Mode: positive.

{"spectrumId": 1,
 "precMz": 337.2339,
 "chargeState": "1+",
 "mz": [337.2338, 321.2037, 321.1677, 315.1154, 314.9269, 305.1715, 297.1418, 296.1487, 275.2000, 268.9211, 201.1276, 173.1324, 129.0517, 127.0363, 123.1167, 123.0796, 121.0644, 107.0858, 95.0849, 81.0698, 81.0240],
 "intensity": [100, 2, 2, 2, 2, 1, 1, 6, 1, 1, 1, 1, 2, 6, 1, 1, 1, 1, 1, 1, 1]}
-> Best ion formula, uncertain: C18H34NaO4+. This scan alone may not settle the call. RT = 578 s

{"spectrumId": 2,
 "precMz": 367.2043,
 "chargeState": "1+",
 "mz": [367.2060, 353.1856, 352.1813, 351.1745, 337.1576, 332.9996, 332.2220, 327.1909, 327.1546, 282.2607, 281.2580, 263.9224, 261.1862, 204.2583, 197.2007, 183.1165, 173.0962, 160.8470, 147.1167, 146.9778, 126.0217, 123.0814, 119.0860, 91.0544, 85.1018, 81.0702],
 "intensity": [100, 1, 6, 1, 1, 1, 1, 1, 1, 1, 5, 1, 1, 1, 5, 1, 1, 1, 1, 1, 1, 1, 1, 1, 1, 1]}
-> Small ions: 147.1167 C11H15+, 119.0860 C9H11+, 91.0544 C7H7+, 85.1018 C6H13+, 81.0702 C6H9+. No confident formula. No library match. RT = 579 s

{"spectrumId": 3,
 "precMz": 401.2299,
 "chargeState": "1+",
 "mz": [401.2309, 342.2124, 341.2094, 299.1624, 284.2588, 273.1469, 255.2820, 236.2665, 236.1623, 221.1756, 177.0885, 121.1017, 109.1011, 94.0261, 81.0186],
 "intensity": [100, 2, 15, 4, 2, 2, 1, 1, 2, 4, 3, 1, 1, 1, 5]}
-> Neutral losses: C2H4O2 to 341.2094. Small ions: 121.1017 C9H13+, 109.1011 C8H13+. No confident formula. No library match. RT = 579 s

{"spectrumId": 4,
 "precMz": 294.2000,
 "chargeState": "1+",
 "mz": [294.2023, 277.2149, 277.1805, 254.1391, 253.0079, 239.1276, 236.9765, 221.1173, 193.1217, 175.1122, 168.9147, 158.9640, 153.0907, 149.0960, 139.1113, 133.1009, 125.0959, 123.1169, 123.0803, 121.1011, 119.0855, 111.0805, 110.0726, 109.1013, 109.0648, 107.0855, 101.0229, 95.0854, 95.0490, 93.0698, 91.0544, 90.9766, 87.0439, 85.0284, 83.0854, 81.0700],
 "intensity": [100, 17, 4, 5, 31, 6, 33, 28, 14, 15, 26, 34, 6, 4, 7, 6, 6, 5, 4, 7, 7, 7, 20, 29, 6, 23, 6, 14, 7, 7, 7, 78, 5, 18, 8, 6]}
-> Small ions: 133.1009 C10H13+, 123.1169 C9H15+, 121.1011 C9H13+, 119.0855 C9H11+, 109.1013 C8H13+, 107.0855 C8H11+, 95.0854 C7H11+, 93.0698 C7H9+, 91.0544 C7H7+, 87.0439 C4H7O2+, 85.0284 C4H5O2+, 83.0854 C6H11+, 81.0700 C6H9+. No confident formula. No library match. RT = 579 s

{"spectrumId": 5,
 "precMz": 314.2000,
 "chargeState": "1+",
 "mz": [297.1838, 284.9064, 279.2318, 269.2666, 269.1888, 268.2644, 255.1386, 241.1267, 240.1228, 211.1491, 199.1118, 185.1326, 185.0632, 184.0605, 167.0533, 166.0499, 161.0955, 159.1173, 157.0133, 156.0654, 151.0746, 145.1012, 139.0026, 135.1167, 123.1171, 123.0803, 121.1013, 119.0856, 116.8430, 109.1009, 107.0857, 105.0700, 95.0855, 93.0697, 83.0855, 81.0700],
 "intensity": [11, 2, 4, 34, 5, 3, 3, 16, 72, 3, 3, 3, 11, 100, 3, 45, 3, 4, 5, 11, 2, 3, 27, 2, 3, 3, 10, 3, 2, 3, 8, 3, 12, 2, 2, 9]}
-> Small ions: 121.1013 C9H13+, 107.0857 C8H11+, 95.0855 C7H11+, 81.0700 C6H9+. No confident formula. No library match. RT = 579 s

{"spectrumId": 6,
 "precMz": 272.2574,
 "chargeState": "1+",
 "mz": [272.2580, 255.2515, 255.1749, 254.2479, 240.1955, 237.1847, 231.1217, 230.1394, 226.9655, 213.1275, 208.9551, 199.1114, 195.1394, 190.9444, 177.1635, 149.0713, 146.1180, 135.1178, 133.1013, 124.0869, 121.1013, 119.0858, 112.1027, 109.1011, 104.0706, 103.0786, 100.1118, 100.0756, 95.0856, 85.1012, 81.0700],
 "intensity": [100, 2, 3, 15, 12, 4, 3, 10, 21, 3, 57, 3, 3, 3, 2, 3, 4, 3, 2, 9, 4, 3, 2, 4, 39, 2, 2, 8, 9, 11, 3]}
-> Best ion formula, uncertain: C16H34NO2+. RT = 580 s

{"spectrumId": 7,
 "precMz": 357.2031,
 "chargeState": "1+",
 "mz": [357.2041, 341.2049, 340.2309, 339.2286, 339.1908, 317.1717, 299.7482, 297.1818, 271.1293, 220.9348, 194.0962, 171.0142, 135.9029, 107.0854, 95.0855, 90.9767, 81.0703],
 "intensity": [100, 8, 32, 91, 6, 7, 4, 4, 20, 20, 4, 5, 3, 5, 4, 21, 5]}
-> The ion is C20H30NaO4+. This ion alone may not settle the call. RT = 580 s

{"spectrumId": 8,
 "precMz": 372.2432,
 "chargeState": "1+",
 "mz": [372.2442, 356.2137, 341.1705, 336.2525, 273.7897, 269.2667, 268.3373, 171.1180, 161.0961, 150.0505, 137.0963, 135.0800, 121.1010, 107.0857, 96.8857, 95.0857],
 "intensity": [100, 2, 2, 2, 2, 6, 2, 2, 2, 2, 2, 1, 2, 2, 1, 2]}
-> Best ion formula, uncertain: C25H30N3+. This scan alone may not settle the call. RT = 580 s

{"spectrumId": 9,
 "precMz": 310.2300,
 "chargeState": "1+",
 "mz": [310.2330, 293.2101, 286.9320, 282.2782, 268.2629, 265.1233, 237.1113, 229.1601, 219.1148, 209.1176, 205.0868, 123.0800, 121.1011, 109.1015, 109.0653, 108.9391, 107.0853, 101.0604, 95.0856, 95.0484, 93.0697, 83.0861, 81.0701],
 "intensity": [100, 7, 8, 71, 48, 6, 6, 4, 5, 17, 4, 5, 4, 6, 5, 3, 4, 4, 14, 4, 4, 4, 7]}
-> Small ions: 121.1011 C9H13+, 109.1015 C8H13+, 109.0653 C7H9O+, 107.0853 C8H11+, 101.0604 C5H9O2+, 95.0856 C7H11+, 93.0697 C7H9+, 83.0861 C6H11+, 81.0701 C6H9+. No confident formula. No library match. RT = 582 s

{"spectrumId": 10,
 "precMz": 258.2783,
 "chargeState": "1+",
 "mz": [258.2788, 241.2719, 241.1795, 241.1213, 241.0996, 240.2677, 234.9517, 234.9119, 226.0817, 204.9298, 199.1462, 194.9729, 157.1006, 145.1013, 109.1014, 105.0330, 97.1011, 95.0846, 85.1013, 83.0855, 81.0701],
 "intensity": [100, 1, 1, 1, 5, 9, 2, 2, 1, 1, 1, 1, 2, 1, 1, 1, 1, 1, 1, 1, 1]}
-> Best ion formula, uncertain: C16H36NO+. RT = 582 s

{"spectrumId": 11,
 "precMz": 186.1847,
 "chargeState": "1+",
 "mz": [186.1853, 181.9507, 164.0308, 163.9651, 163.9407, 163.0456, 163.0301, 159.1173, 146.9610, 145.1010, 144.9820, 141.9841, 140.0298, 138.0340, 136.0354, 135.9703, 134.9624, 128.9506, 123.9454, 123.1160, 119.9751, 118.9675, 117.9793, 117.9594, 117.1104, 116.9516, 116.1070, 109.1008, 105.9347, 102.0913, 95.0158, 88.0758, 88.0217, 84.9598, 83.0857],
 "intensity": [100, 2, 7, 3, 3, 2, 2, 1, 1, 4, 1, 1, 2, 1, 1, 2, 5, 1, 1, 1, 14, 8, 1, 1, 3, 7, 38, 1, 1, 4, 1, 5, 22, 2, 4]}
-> Ion C11H24NO+, likely [M+H]+ of C11H23NO; structure open. RT = 582 s

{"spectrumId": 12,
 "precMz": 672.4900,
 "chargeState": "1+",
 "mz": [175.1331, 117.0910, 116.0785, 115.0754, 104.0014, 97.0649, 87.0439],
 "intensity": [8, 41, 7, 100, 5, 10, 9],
 "label": ["C9H19O3+", "C6H13O2+", "", "C6H11O2+", "", "C6H9O+", "C4H7O2+"]}
-> Ion C33H70NO12+, likely [M+NH4]+ of C33H66O12; structure open. (p = 0.84). RT = 583 s.
Candidates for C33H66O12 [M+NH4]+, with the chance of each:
0.13 CC(O)COC(C)COC(C)COC(C)COC(C)COC(C)COC(C)COC(C)COC(C)COC(C)COCC1CO1 (in silico)
0.87 none of these

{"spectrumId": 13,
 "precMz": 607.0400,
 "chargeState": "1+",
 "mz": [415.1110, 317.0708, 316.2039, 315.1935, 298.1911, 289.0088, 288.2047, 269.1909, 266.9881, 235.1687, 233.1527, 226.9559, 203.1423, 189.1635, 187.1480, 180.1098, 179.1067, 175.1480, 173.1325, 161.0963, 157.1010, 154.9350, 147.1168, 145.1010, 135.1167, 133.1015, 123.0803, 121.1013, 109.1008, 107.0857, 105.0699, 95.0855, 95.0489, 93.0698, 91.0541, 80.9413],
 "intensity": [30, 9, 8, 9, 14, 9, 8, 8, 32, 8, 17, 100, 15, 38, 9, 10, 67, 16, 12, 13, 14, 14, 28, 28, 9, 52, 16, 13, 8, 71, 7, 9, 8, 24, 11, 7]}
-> Small ions: 173.1325 C13H17+, 157.1010 C12H13+, 147.1168 C11H15+, 145.1010 C11H13+, 135.1167 C10H15+, 133.1015 C10H13+, 123.0803 C8H11O+, 121.1013 C9H13+, 109.1008 C8H13+, 107.0857 C8H11+, 105.0699 C8H9+, 95.0855 C7H11+, 93.0698 C7H9+, 91.0541 C7H7+. No confident formula. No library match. RT = 584 s

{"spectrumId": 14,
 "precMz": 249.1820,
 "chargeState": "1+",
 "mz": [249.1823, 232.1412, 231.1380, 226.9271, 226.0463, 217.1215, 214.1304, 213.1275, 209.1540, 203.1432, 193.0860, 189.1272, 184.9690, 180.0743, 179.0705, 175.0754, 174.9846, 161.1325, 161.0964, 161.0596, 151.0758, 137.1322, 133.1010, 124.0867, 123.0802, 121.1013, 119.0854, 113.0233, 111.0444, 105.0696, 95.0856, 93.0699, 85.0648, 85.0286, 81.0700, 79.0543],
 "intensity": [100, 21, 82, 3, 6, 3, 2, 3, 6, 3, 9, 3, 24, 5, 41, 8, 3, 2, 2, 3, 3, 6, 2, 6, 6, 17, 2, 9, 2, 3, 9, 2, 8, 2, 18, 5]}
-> The ion is C14H26NaO2+. This ion alone may not settle the call. RT = 584 s

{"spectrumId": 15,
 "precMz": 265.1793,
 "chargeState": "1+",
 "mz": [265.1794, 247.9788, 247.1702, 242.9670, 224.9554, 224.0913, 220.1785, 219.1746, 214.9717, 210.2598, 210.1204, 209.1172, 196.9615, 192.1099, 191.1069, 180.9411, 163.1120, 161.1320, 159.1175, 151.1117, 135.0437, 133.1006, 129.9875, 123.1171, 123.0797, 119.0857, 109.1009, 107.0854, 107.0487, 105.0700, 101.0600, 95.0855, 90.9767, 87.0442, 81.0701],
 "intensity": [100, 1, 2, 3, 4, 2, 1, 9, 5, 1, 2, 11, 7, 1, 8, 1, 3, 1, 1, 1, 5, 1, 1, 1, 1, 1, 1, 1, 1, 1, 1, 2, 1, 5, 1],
 "label": ["C16H25O3+ precursor", "", "C16H23O2+ (H2O lost)", "", "", "", "", "C15H23O+ (CH2O2 lost)", "", "", "", "C12H17O3+ (C4H8 lost)", "", "", "C12H15O2+ (C4H10O lost)", "", "C11H15O+", "C12H17+", "C12H15+", "C10H15O+", "C8H7O2+", "C10H13+", "", "C9H15+", "C8H11O+", "C9H11+", "C8H13+", "C8H11+", "C7H7O+", "C8H9+", "C5H9O2+", "C7H11+", "", "C4H7O2+", "C6H9+"]}
-> Best ion formula, uncertain: C16H25O3+. (p = 0.67). RT = 584 s

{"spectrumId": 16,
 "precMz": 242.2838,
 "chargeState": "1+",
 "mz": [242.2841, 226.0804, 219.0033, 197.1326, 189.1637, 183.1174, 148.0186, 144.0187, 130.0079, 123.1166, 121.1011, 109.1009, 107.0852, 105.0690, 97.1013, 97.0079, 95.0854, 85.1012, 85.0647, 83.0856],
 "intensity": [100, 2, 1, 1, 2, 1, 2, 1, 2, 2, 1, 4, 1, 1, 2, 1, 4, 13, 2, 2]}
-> The ion is C16H36N+. RT = 584 s

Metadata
Source given for the study: environmental samples
MS platform: Q Exactive
Preparation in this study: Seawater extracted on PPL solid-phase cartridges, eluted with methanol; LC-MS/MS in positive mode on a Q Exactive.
Study design: Non-targeted LC-MS/MS of solid-phase (PPL) extracted dissolved organic matter from marine water sampled in a bay. The runs are samples of different extraction volumes plus many blanks; no treatment comparison is designed.
Method: positive mode
Extract: PPL solid-phase extraction
Material: seawater dissolved organic matter
Project: Marine DOM Hawaii K-Bay Survey
Keywords: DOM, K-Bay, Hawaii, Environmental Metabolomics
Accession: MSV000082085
